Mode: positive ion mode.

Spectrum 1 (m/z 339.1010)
55.055 60 C4H7+
57.071 199 C4H9+
59.050 59 C3H7O+
69.071 183 C5H9+
71.086 102 C5H11+
81.071 127 C6H9+
83.086 187 C6H11+
95.086 141 C7H11+
97.066 140 C6H9O+
97.102 159 C7H13+
100.076 65 C5H10NO+
101.060 64 C5H9O2+
107.086 60 C8H11+
109.065 145 C7H9O+
109.102 66 C8H13+
111.081 118 C7H11O+
121.102 94 C9H13+
123.081 153 C8H11O+
125.096 92 C8H13O+
135.117 75 C10H15+
157.089 279 C11H11N+•
170.097 279
171.104 158
172.076 843 C11H10NO+
173.081 66
174.092 355
186.092 147 C12H12NO+
202.087 94 C12H12NO2+
234.059 110 C12H12NO2S+
236.062 107 C11H12N2O2S+•
252.069 233 C12H14NO3S+ loss of C3H5NO2
293.096 97 C14H17N2O3S+ loss of CH2O2
304.024 142
322.035 234
324.078 483 C14H16N2O5S+•
339.102 999 C15H19N2O5S+ (precursor)
What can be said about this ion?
Ion C15H19N2O5S+, likely [M+H]+ of C15H18N2O5S; structure open. A better scan would help confirm this. RT 613 s.
Candidates for C15H18N2O5S [M+H]+, with the chance of each: 44% CN(C)c1cccc2c(S(=O)(=O)NC(CO)C(=O)O)cccc12; 56% not listed

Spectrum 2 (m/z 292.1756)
57.034 125 C3H5O+
59.050 365 C3H7O+
69.071 155 C5H9+
73.066 253 C4H9O+
81.071 205 C6H9+
83.050 111 C5H7O+
83.086 134 C6H11+
85.066 122 C5H9O+
88.022 239
93.070 174 C7H9+
95.086 415 C7H11+
97.065 999 C6H9O+
99.045 631 C5H7O2+
99.081 345 C6H11O+
101.060 511 C5H9O2+
107.086 124 C8H11+
109.065 261 C7H9O+
109.102 185 C8H13+
111.045 187 C6H7O2+
111.081 346 C7H11O+
113.060 266 C6H9O2+
113.097 117 C7H13O+
115.076 364 C6H11O2+
121.101 184 C9H13+
123.081 850 C8H11O+
125.060 227 C7H9O2+
125.096 139 C8H13O+
130.160 116
137.096 304 C9H13O+
139.076 215 C8H11O2+
157.086 137 C8H13O3+
161.060 139 C10H9O2+
165.092 148 C10H13O2+
169.086 147
171.102 156
216.983 153
Which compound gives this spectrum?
Ion C13H26NO6+, likely [M+NH4]+ of C13H22O6; structure open. RT 613 s.

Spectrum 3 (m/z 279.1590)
55.055 34
57.071 147 C4H9+
59.050 68 C3H7O+
69.071 43 C5H9+
71.050 55 C4H7O+
81.071 35
83.086 68 C6H11+
85.066 82 C5H9O+
95.086 50 C7H11+
97.066 137 C6H9O+
99.045 36
101.060 106 C5H9O2+
107.086 38
109.065 43 C7H9O+
109.102 37
111.045 41 C6H7O2+
111.081 102 C7H11O+
113.060 81 C6H9O2+
115.076 64 C6H11O2+
121.102 36
123.081 84 C8H11O+
125.060 55 C7H9O2+
125.097 42 C8H13O+
131.071 50 C6H11O3+
139.076 52 C8H11O2+
149.024 999 C8H5O3+
149.096 43 C10H13O+
150.027 50
191.069 46
191.106 40
195.068 65
205.084 35
221.116 100
257.070 35
261.111 34
279.157 124 C16H23O4+ (precursor)
What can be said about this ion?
Ion C16H23O4+, likely [M+H]+ of C16H22O4; structure open. Class: Benzene and substituted derivatives. RT 614 s.
Candidates for C16H22O4 [M+H]+, with the chance of each: 29% Dibutyl phthalate, CCCCOC(=O)c1ccccc1C(=O)OCCCC; 6% Diisobutyl phthalate, CC(C)COC(=O)c1ccccc1C(=O)OCC(C)C; 5% Butyl isobutyl phthalate, CCCCOC(=O)c1ccccc1C(=O)OCC(C)C; 4% Di-tert-butyl phthalate, CC(C)(C)OC(=O)c1ccccc1C(=O)OC(C)(C)C; 56% not listed

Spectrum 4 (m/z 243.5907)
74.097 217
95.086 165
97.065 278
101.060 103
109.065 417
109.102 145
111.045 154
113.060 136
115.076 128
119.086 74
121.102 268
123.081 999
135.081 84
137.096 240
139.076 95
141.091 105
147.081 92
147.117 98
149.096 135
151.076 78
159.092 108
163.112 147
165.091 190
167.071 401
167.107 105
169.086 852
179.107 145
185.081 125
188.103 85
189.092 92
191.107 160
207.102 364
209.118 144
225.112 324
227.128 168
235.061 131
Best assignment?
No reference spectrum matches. Formula: undetermined. RT 614 s.

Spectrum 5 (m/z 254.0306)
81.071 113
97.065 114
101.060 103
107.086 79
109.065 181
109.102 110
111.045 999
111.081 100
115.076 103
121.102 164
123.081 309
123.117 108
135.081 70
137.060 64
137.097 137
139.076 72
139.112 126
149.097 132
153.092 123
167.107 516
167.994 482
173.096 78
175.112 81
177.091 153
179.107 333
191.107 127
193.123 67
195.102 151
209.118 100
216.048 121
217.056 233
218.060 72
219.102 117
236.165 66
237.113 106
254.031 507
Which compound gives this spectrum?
Ion formula probably C11H12NO2S2+. RT 614 s.

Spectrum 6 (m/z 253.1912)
81.071 127 C6H9+
95.086 44 C7H11+
97.066 71 C6H9O+
98.097 81 C6H12N+
99.045 50 C5H7O2+
101.060 168 C5H9O2+
107.086 55 C8H11+
109.065 55 C7H9O+
109.102 93 C8H13+
111.045 52 C6H7O2+
111.081 108 C7H11O+
113.060 68 C6H9O2+
115.076 171 C6H11O2+
118.080 62
123.081 160 C8H11O+
125.060 58 C7H9O2+
125.097 46 C8H13O+
135.081 70 C9H11O+
137.097 51 C9H13O+
151.112 64 C10H15O+
153.091 122 C9H13O2+
167.994 494
175.112 108 C12H15O+ loss of C2H10N2O
177.091 105
179.107 56 C11H15O2+ loss of C3H10N2
193.085 75
193.123 95 C12H17O2+ loss of C2H8N2
195.102 143
207.102 43
211.133 80
216.048 156
217.055 310
218.060 144
235.133 73
236.165 97 C14H22NO2+ loss of NH3
253.192 999 C14H25N2O2+ (precursor)
What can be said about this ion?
Ion formula probably C14H25N2O2+. This spectrum alone may not be enough to confirm it. RT 614 s.

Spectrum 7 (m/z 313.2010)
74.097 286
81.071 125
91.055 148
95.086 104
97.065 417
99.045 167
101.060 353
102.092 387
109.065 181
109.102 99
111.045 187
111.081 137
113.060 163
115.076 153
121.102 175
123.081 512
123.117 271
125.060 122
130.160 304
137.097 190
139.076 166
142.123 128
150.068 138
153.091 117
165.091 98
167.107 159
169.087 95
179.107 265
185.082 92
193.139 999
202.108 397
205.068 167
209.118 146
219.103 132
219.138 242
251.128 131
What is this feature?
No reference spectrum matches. Formula: undetermined. Small ions: 142.123 C8H16NO+, 137.097 C9H13O+, 130.160 C8H20N+, 125.060 C7H9O2+, 123.117 C9H15+, 123.081 C8H11O+, 121.102 C9H13+, 115.076 C6H11O2+, 113.060 C6H9O2+, 111.081 C7H11O+, 111.045 C6H7O2+, 109.102 C8H13+, 109.065 C7H9O+, 102.092 C5H12NO+, 101.060 C5H9O2+, 99.045 C5H7O2+, 97.065 C6H9O+, 95.086 C7H11+, 91.055 C7H7+, 81.071 C6H9+, 74.097 C4H12N+. RT 614 s.

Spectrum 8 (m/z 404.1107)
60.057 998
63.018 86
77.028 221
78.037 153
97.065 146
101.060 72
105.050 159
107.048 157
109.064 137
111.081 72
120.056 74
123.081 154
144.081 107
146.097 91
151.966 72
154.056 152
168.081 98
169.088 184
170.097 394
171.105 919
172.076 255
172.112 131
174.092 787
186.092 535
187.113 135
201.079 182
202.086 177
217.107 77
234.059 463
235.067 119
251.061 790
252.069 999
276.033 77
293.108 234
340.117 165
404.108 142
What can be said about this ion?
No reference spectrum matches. Ranked ion formulas (unconfirmed): C19H22N3O3S2+ (89% of fragment height). Top candidate: [M+H]+ of C19H21N3O3S2. Assuming C19H22N3O3S2+: main product ions: 252.069 C12H14NO3S+, 234.059 C12H12NO2S+, 202.086 C12H12NO2+, 187.113 C13H15O+, 186.092 C12H12NO+, 172.112 C12H14N+, 172.076 C11H10NO+, 169.088 C9H13O3+, 146.097 C10H12N+, 144.081 C10H10N+, 123.081 C8H11O+, 120.056 C6H6N3+, 111.081 C7H11O+, 101.060 C5H9O2+, 97.065 C6H9O+, 78.037 C2H8NS+. RT 614 s.

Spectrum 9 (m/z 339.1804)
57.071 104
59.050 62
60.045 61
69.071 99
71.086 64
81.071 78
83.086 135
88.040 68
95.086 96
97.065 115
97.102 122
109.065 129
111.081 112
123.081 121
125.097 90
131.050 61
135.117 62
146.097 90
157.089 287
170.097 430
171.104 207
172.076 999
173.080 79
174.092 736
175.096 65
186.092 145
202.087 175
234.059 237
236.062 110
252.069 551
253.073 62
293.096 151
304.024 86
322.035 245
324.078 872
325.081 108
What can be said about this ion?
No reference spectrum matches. Formula: undetermined. Small ions: 146.097 C10H12N+, 135.117 C10H15+, 125.097 C8H13O+, 123.081 C8H11O+, 111.081 C7H11O+, 109.065 C7H9O+, 97.102 C7H13+, 97.065 C6H9O+, 95.086 C7H11+, 88.040 C3H6NO2+, 83.086 C6H11+, 81.071 C6H9+, 71.086 C5H11+, 69.071 C5H9+, 60.045 C2H6NO+, 59.050 C3H7O+, 57.071 C4H9+. RT 614 s.

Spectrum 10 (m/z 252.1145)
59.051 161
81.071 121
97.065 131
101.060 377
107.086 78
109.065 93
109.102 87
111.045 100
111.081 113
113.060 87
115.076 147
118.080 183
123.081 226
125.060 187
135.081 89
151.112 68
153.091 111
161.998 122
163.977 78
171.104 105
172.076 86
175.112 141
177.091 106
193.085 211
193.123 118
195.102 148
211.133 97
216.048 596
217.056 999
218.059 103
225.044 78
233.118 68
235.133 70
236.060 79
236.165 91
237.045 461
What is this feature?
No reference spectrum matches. Formula: undetermined. Small ions: 151.112 C10H15O+, 123.081 C8H11O+, 111.081 C7H11O+, 109.102 C8H13+, 109.065 C7H9O+, 107.086 C8H11+, 97.065 C6H9O+, 81.071 C6H9+. RT 615 s.

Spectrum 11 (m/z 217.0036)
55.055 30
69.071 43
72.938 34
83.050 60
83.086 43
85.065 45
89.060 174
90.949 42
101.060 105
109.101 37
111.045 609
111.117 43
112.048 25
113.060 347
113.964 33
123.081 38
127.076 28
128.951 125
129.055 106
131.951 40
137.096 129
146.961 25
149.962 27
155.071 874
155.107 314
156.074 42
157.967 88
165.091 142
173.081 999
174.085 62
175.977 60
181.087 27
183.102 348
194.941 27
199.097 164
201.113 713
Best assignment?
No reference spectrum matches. Formula: undetermined. RT 615 s.

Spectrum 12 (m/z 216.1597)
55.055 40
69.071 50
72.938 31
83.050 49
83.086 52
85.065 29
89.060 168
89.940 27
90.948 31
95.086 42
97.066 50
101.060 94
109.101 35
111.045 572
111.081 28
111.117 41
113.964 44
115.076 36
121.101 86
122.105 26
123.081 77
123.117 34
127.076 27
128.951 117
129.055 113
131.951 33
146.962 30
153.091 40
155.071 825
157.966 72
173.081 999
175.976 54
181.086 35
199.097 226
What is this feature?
Ion C11H22NO3+, likely [M+NH4]+ of C11H18O3; structure open. Some main peaks are unassigned, so the spectrum may be mixed. RT 615 s.

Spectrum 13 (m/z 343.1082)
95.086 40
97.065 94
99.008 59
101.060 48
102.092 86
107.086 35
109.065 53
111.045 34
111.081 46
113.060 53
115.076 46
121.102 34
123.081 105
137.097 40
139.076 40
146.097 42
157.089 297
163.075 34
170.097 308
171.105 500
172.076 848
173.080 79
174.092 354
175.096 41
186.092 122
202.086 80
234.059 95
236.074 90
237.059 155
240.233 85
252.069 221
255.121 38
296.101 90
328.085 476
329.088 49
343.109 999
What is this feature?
Reads as calcium adduct ion (CaC15H22NO4Na+). RT 615 s.

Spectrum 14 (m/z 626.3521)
59.050 33
63.000 935 C2H4Cl+
73.066 54 C4H9O+
86.097 21
87.045 131 C4H7O2+
89.060 999 C4H9O2+
90.064 22
107.026 876 C4H8ClO+
117.091 35
123.081 22
131.071 29
133.086 378 C6H13O3+
151.052 358 C6H12ClO2+
177.113 50 C8H17O4+
195.079 91 C8H16ClO3+
Identity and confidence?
[M+NH4]+ of C26H53ClO13; a weak lead is OCCOCCOCCOCCOCCOCCOCCOCCOCCOCCOCCOCCOCCCl or something close to it. Class: Organooxygen compounds. RT 616 s.
Candidates for C26H53ClO13 [M+NH4]+, with the chance of each: 43% OCCOCCOCCOCCOCCOCCOCCOCCOCCOCCOCCOCCOCCCl; 57% not listed

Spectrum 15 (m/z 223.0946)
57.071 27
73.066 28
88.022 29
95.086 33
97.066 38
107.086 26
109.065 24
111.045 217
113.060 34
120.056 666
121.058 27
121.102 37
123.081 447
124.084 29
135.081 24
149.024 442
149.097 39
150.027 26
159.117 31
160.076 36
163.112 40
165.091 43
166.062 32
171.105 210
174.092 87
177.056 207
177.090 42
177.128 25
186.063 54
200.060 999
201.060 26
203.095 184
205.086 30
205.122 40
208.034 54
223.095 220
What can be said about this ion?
Ion formula probably C10H16NaO4+. This spectrum alone may not be enough to confirm it. Some main peaks are unassigned, so the spectrum may be mixed. RT 616 s.

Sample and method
Source given for the study: environmental samples
Method: amino acid targeted analysis
Material: fracking fluid
Data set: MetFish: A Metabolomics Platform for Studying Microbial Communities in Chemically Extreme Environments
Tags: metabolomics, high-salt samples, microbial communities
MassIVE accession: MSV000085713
